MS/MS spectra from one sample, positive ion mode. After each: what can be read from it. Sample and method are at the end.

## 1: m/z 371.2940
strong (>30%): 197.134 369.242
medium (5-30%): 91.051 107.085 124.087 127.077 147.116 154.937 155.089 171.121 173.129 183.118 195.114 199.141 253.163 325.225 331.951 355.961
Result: Ion formula probably C25H39O2+. Much of the strong signal is not assigned to this ion. tR 6.5 min.

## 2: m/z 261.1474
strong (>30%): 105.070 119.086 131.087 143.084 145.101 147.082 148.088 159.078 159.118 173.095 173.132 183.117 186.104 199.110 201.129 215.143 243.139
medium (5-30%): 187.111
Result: The ion is C16H21O3+. A better scan would help confirm this. tR 4.8 min.
Peak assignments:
243.139: C16H19O2+ (loss of H2O)
215.143: C15H19O+ (loss of CH2O2)
199.110: C14H15O+ (loss of C2H6O2)
187.111: C13H15O+ (loss of C3H6O2)
183.117: C14H15+ (loss of C2H6O3)
173.132: C13H17+ (loss of C3H4O3)
173.095: C12H13O+ (loss of C4H8O2)
145.101: C11H13+
143.084: C11H11+
119.086: C9H11+
105.070: C8H9+

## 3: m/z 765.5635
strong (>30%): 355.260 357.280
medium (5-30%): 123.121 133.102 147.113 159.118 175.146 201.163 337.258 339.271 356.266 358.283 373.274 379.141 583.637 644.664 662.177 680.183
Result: Ion formula probably C48H77O7+. The call may need more than this one scan. tR 5.8 min.
Candidates, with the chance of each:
15% CC(CCC(=O)OC1CCC2(C)C(C1)CC(O)C1C2CCC2(C)C(C(C)CCC(=O)O)CCC12)C1CCC2C3C(=O)CC4CC(O)CCC4(C)C3CCC12C as [M+H]+
5% CC(CCC(=O)O)C1CCC2C3C(O)CC4CC(OC(=O)CCC(C)C5CCC6C7C(O)CC8CC(O)CCC8(C)C7CC(O)C56C)CCC4(C)C3CCC12C as [M+H-H2O]+
3% CC(CCC(=O)OC1CCC2(C)C(CCC3C2CC(O)C2(C)C(C(C)CCC(=O)O)CCC32)C1)C1CCC2C3CCC4CC(O)CCC4(C)C3CC(=O)C12C as [M+H]+
77% other
Peak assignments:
373.274: C24H37O3+
357.280: C24H37O2+
355.260: C24H35O2+
337.258: C17H37O6+
201.163: C15H21+
175.146: C13H19+
133.102: C10H13+

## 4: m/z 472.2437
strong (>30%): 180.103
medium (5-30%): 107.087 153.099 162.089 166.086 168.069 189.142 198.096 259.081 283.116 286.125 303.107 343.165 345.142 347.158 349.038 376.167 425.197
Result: Low-mass fragments fit 107.087 C8H11+. Candidate ion formulas, none certain: C25H34N3O6+ (74% of fragment height). tR 4.3 min.

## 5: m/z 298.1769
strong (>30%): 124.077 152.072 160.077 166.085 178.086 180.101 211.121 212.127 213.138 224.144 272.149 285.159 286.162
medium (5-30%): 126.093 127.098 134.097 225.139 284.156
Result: Low-mass fragments fit 134.097 C9H12N+. tR 4.4 min.

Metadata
Organisms in the study include: Homo sapiens, Rattus norvegicus
MS platform: maXis
Preparation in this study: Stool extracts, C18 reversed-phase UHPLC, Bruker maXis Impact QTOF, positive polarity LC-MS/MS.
Run details: method: C18 RP-UHPLC, positive mode, Bruker maXis Impact; material: stool
Title: Global Stool Dataset - C18-LC-MS/MS Positive polarity
Repository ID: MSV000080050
